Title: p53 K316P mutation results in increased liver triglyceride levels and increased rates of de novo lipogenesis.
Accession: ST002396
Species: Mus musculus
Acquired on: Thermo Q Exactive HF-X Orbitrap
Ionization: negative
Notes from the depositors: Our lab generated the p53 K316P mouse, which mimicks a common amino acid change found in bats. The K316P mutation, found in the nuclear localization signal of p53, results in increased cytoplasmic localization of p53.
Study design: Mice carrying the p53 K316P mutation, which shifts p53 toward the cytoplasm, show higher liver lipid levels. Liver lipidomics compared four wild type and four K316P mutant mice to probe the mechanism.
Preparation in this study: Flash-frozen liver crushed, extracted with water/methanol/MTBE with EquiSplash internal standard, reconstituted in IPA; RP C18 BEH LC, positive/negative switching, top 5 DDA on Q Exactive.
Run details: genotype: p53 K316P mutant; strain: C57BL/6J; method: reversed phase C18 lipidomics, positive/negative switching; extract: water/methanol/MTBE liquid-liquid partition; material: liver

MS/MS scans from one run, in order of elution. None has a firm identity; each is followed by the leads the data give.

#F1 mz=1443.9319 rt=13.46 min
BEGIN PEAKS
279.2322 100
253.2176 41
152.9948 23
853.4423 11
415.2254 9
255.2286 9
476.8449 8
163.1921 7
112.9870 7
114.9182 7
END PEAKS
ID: Ion formula probably C79H138NaO17P2-. Class: Glycerophospholipids. Another ion of the same compound would help confirm this. (p = 0.79).
Peak formulas, by exact mass: 279.2322 C16H32NaO2-; 253.2176 C16H29O2-; 152.9948 CH7NaO5P-; 112.9870 C2H2NaO4-

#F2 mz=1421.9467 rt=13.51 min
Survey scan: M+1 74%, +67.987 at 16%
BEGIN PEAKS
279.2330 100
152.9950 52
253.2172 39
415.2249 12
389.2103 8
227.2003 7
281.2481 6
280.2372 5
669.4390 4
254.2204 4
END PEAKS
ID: Ion formula probably C79H139O17P2-. Class: Glycerophospholipids. (p = 0.80).
Peak formulas, by exact mass: 389.2103 C19H34O6P-; 279.2330 C18H31O2-; 253.2172 C16H29O2-

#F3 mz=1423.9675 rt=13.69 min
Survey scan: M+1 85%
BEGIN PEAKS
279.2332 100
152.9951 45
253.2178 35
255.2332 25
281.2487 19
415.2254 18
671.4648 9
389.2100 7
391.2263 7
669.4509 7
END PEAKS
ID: C79H141O17P2-; most likely C79H142O17P2 as [M-H]-. No structure assigned. Class: Glycerophospholipids. (p = 0.80).
Peak formulas, by exact mass: 415.2254 C21H36O6P-; 391.2263 C19H36O6P-; 389.2100 C19H34O6P-; 281.2487 C18H33O2-; 279.2332 C18H31O2-; 255.2332 C16H31O2-; 253.2178 C16H29O2-

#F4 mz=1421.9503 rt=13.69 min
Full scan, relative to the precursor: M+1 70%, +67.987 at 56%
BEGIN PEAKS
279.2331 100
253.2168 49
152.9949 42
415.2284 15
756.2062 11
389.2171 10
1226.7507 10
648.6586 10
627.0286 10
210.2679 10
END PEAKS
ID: Ion formula probably C79H139O17P2-. The call may need more than this one scan. (p = 0.64).
Peak formulas, by exact mass: 279.2331 C18H31O2-

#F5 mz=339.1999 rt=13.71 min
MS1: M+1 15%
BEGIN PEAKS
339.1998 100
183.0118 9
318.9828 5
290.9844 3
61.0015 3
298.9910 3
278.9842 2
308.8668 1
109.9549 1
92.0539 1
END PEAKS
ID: C19H31O3S-; most likely C19H32O3S as [M-H]-. No structure assigned.

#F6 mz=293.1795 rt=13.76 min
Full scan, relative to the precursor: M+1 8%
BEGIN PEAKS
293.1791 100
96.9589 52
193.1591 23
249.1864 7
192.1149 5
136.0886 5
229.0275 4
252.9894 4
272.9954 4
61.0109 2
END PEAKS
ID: C14H29O4S-; most likely C14H30O4S as [M-H]-. No structure assigned.

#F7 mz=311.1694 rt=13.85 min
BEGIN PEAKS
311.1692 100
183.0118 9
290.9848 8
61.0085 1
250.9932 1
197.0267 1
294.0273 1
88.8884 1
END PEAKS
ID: C17H27O3S-; most likely C17H28O3S as [M-H]-. No structure assigned.

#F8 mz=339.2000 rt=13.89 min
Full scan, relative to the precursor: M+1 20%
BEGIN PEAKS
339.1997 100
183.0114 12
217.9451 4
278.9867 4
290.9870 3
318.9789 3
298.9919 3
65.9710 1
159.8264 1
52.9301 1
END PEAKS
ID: C19H31O3S-; most likely C19H32O3S as [M-H]-. No structure assigned.

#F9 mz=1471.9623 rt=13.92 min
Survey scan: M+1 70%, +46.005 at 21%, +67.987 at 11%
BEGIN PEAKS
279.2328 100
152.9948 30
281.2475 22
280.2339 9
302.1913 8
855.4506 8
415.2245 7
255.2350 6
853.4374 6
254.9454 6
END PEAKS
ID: C81H142NaO17P2-; most likely C81H144O17P2 as [M+Na-2H]-. No structure assigned. Class: Glycerophospholipids. Another ion of the same compound would help confirm this. (p = 0.72).
Peak formulas, by exact mass: 415.2245 C19H37NaO6P-; 281.2475 C16H34NaO2-; 255.2350 C16H31O2-; 254.9454 C3H6NaO8P2-; 152.9948 CH7NaO5P-

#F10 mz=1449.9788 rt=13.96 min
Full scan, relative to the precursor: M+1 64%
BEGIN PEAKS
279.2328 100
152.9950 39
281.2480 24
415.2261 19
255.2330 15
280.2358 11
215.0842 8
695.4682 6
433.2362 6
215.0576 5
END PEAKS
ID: C81H143O17P2-; most likely C81H144O17P2 as [M-H]-. No structure assigned. Class: Glycerophospholipids. This scan alone may not settle the call. (p = 0.72).
Peak formulas, by exact mass: 433.2362 C21H38O7P-; 415.2261 C21H36O6P-; 279.2328 C18H31O2-; 255.2330 C16H31O2-; 215.0842 C10H16O3P-; 215.0576 C9H11O6-

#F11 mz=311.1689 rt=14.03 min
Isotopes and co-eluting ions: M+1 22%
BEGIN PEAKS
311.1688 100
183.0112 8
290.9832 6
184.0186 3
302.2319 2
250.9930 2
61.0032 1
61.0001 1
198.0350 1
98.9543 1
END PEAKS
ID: C17H27O3S-; most likely C17H28O3S as [M-H]-. No structure assigned.

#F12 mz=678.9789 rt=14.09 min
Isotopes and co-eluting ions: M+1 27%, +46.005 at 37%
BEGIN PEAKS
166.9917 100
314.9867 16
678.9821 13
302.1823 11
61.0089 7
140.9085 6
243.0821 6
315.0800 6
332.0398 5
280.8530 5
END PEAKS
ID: Tentative formulas, best first: C17H16N2O25P-, score 0.12.

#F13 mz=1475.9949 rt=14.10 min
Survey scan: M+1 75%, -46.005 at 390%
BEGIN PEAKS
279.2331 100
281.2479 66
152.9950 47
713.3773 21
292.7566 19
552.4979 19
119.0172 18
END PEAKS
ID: Ion formula probably C83H145O17P2-. This scan alone may not settle the call.

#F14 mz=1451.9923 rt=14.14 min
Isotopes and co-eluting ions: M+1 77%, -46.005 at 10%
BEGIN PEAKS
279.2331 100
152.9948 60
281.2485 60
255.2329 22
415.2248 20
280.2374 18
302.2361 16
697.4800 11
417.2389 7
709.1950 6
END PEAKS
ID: Ion formula probably C81H143O17P2-. Class: Glycerophospholipids. What was isolated is the M+2 isotope of that ion. (p = 0.74)

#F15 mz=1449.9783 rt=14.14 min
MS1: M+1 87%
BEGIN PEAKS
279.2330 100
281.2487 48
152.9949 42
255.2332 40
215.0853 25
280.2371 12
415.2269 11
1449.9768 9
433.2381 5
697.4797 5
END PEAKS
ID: C81H143O17P2-; most likely C81H144O17P2 as [M-H]-. No structure assigned. Class: Glycerophospholipids. (p = 0.75).
Peak formulas, by exact mass: 1449.9768 C81H143O17P2- precursor; 415.2269 C21H36O6P-; 281.2487 C18H33O2-; 279.2330 C18H31O2-; 255.2332 C16H31O2-; 215.0853 C10H16O3P-
